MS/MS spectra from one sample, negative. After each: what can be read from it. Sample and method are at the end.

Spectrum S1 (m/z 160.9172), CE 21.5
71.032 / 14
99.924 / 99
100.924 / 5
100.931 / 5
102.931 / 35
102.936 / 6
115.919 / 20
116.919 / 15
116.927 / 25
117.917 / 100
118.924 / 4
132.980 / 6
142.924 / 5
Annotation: Reads as inorganic or metal-containing ion. The spectrum may be mixed. It comes off at 17.5 min.

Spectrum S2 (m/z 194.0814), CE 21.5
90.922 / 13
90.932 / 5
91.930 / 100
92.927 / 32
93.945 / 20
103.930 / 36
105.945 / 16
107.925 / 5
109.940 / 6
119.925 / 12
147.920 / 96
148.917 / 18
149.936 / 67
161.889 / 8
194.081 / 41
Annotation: Reads as inorganic or metal-containing ion. The spectrum may be mixed. It comes off at 17.5 min.

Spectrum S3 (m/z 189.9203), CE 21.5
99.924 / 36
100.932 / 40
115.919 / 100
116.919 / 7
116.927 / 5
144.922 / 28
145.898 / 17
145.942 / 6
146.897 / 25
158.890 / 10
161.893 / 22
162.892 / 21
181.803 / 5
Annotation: Reads as inorganic or metal-containing ion. It comes off at 17.5 min.

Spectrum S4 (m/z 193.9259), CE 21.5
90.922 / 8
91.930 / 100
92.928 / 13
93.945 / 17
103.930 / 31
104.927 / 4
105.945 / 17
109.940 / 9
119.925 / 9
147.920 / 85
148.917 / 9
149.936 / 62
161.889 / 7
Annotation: Reads as inorganic or metal-containing ion. It comes off at 17.5 min.

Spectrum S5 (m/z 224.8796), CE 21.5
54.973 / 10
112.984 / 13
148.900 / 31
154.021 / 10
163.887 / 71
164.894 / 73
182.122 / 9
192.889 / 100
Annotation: Reads as inorganic or metal-containing ion. It comes off at 17.5 min.

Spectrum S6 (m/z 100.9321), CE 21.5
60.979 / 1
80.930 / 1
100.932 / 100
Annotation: Reads as inorganic or metal-containing ion. This scan alone may not settle the call. It comes off at 17.5 min.

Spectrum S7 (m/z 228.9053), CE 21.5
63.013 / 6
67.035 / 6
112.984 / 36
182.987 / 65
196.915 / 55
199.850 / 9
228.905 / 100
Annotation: Reads as inorganic or metal-containing ion. The spectrum may be mixed. It comes off at 17.5 min.

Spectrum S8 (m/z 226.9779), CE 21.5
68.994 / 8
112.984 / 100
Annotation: Reads as inorganic or metal-containing ion. This scan alone may not settle the call. It comes off at 17.5 min.

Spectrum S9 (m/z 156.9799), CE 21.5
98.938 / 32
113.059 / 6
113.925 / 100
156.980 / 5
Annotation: Reads as inorganic or metal-containing ion. It comes off at 17.5 min.

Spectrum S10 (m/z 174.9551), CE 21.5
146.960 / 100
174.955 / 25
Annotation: Reads as inorganic or metal-containing ion. This scan alone may not settle the call. It comes off at 17.5 min.

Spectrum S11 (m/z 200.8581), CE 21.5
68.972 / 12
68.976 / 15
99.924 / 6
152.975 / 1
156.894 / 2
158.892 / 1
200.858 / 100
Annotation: Reads as inorganic or metal-containing ion. It comes off at 17.5 min.

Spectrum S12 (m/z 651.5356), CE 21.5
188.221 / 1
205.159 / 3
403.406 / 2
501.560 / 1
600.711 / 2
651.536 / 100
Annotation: Best ion formula, uncertain: C43H71O4-. This scan alone may not settle the call. It comes off at 17.5 min.

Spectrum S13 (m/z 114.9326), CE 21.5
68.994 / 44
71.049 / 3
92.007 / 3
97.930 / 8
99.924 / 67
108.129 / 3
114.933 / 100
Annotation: Reads as inorganic or metal-containing ion. This scan alone may not settle the call. It comes off at 17.5 min.

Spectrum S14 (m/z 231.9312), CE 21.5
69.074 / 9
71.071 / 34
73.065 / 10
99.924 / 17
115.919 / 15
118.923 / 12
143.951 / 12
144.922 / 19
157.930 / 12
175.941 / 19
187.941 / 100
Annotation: Reads as inorganic or metal-containing ion. It comes off at 17.5 min.

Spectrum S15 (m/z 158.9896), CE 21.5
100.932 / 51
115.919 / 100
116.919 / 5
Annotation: Reads as inorganic or metal-containing ion. The spectrum may be mixed. It comes off at 17.5 min.

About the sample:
Organism or sample type: Solanum lycopersicum
MS platform: Thermo Q Exactive Plus Orbitrap
Run details: method: C30 reversed phase, negative mode; strain: Moneymaker; material: roots; extract: isopropanol/chloroform/methanol lipid extraction; treatment: control (no waterlogging)
Project: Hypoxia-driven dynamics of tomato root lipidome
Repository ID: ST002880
